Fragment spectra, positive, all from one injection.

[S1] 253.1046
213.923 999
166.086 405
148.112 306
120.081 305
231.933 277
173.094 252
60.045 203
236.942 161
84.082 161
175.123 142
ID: By mass alone: 148.112 C10H14N+, 120.081 C8H10N+, 60.045 C2H6NO+. Retention time: 0.6 min.

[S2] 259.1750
259.175 999 precursor
242.178 803
191.023 453
137.060 395 C8H9O2+
84.081 347 C5H10N+
224.164 330
58.066 320 C3H8N+
158.093 318 C6H12N3O2+
198.152 306
86.096 290 C5H12N+
ID: Ion C11H23N4O3+, likely [M+H]+ of C11H22N4O3; structure open. Class: Carboxylic acids and derivatives. A better scan would help confirm this. Retention time: 0.6 min.
Candidates for C11H22N4O3 [M+H]+, with the chance of each: 0.11 CC(C)CC(=O)NC(CCCNC(=N)N)C(=O)O (in silico); 0.09 Arg-C5:0, CCCCC(=O)NC(CCCNC(=N)N)C(=O)O (in silico); 0.80 none of these

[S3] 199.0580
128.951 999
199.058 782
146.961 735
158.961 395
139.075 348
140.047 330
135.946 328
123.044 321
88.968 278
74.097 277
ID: No annotation. Retention time: 0.7 min.

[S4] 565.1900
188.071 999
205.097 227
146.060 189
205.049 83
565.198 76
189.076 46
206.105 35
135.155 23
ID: Tentative formulas, best first: C22H33N2O15+ (90% of fragment height). Retention time: 0.7 min.

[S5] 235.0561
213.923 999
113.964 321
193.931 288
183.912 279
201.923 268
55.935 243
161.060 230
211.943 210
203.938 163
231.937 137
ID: Likely inorganic or metal-containing ion. A better scan would help confirm this. Retention time: 0.7 min.

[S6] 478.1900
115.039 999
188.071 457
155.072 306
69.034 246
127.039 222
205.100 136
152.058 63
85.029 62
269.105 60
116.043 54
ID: By mass alone: 115.039 C5H7O3+, 85.029 C4H5O2+. Retention time: 0.7 min.

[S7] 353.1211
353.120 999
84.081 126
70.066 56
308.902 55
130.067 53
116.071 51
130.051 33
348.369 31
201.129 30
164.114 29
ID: By mass alone: 116.071 C5H10NO2+, 84.081 C5H10N+, 70.066 C4H8N+. Retention time: 0.7 min.

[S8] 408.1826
188.071 999 C11H10NO2+
167.070 640 C9H11O3+
205.097 331
189.076 135
146.062 119
211.100 88
137.062 87
168.075 51
70.066 43
116.072 37
ID: The ion is C17H30NO10+. A better scan would help confirm this. Retention time: 0.7 min.

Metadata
Source: Homo sapiens
Mass spectrometer: Q Exactive
Preparation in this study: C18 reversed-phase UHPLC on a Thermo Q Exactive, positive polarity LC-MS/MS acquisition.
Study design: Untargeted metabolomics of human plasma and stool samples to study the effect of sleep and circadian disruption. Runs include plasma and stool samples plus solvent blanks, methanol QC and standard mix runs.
Method: C18 RP-UHPLC, positive mode, Q Exactive
Material: feces
Title: ONR HumanStudy
Keywords: Sleep
